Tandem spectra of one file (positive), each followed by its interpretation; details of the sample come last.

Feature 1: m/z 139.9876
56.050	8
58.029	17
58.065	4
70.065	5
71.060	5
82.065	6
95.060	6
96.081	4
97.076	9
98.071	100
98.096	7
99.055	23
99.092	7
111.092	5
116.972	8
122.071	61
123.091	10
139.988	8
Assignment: Formula: undetermined. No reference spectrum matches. Elutes at 11.8 min.

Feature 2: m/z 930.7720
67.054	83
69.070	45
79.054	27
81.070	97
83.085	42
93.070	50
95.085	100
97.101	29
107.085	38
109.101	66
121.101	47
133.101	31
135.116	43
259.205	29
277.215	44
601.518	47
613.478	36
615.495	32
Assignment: Ion C57H104NO8+, likely [M+NH4]+ of C57H100O8; structure open. Elutes at 11.8 min.
Peak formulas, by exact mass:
  615.495 C39H67O5+
  601.518 C39H69O4+
  277.215 C18H29O2+
  259.205 C18H27O+
  135.116 C10H15+
  133.101 C10H13+
  121.101 C9H13+
  109.101 C8H13+
  107.085 C8H11+
  97.101 C7H13+
  95.085 C7H11+
  93.070 C7H9+
  83.085 C6H11+
  81.070 C6H9+
  79.054 C6H7+
  69.070 C5H9+
  67.054 C5H7+

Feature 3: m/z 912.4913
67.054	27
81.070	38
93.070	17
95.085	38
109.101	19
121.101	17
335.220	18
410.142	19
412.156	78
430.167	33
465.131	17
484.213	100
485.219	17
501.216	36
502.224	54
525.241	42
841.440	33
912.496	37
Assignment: Low-mass fragments fit 121.101 C9H13+, 109.101 C8H13+, 95.085 C7H11+, 93.070 C7H9+, 81.070 C6H9+, 67.054 C5H7+. Formula: undetermined. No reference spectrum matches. Elutes at 11.8 min.

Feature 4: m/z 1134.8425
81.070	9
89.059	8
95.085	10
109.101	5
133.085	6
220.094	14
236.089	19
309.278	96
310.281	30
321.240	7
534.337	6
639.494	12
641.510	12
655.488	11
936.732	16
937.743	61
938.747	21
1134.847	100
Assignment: Low-mass fragments fit 133.085 C6H13O3+, 109.101 C8H13+, 95.085 C7H11+, 89.059 C4H9O2+, 81.070 C6H9+. Formula: undetermined. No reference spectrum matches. Elutes at 11.8 min.

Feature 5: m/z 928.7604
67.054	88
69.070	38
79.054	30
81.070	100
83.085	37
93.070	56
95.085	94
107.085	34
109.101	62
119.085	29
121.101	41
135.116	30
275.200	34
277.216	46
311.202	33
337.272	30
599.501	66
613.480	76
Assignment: Best ion formula, uncertain: C57H102NO8+. Elutes at 11.8 min.
Peak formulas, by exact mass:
  613.480 C39H65O5+
  599.501 C39H67O4+
  337.272 C21H37O3+
  277.216 C18H29O2+
  275.200 C18H27O2+
  135.116 C10H15+
  121.101 C9H13+
  119.085 C9H11+
  109.101 C8H13+
  107.085 C8H11+
  95.085 C7H11+
  93.070 C7H9+
  83.085 C6H11+
  81.070 C6H9+
  79.054 C6H7+
  69.070 C5H9+
  67.054 C5H7+

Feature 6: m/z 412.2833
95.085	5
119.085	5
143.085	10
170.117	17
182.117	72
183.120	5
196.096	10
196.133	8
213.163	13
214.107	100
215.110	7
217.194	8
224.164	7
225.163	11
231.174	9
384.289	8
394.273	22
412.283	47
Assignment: Composition C26H38NO3+; not identified further. Elutes at 11.8 min.
Peak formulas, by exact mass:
  412.283 C26H38NO3+ precursor
  394.273 C26H36NO2+
  384.289 C25H38NO2+
  231.174 C16H23O+
  225.163 C17H21+
  224.164 C13H22NO2+
  217.194 C16H25+
  213.163 C16H21+
  196.133 C11H18NO2+
  196.096 C10H14NO3+
  182.117 C10H16NO2+
  170.117 C9H16NO2+
  143.085 C11H11+
  119.085 C9H11+
  95.085 C7H11+

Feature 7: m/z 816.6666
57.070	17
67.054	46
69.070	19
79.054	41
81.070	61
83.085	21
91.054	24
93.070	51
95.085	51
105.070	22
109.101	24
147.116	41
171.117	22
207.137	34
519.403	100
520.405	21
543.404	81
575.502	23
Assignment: Best ion formula, uncertain: C50H90NO7+. Elutes at 11.9 min.
Peak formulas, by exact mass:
  575.502 C37H67O4+
  543.404 C34H55O5+
  519.403 C32H55O5+
  207.137 C13H19O2+
  171.117 C13H15+
  147.116 C11H15+
  109.101 C8H13+
  105.070 C8H9+
  95.085 C7H11+
  93.070 C7H9+
  91.054 C7H7+
  83.085 C6H11+
  81.070 C6H9+
  79.054 C6H7+
  69.070 C5H9+
  67.054 C5H7+
  57.070 C4H9+

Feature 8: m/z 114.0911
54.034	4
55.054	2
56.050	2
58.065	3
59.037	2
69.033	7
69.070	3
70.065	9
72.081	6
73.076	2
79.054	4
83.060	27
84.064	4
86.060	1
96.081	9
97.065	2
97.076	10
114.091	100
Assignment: Ion C6H12NO+, likely [M+H]+ of C6H11NO; structure open. Elutes at 11.9 min.
Structure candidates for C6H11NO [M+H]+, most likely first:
  Caprolactam, OC1=NCCCCC1, p=0.41
  3-iminohexan-2-one, CCCC(=N)C(C)=O, p=0.04
  not listed, p=0.55
Peak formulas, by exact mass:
  114.091 C6H12NO+ precursor
  97.065 C6H9O+
  96.081 C6H10N+
  86.060 C4H8NO+
  79.054 C6H7+
  72.081 C4H10N+
  70.065 C4H8N+
  69.070 C5H9+
  69.033 C4H5O+
  58.065 C3H8N+
  56.050 C3H6N+
  55.054 C4H7+
  54.034 C3H4N+

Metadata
Organism or sample type: Alternaria
Instrument: Q Exactive
Material: fungal culture extract
Extract: ethyl acetate
Method: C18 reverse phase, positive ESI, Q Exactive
Time: 3 weeks
Project: Chemical and Genetic Fungal Diversity
Keywords: LCMS, ALTERNARIA
Repository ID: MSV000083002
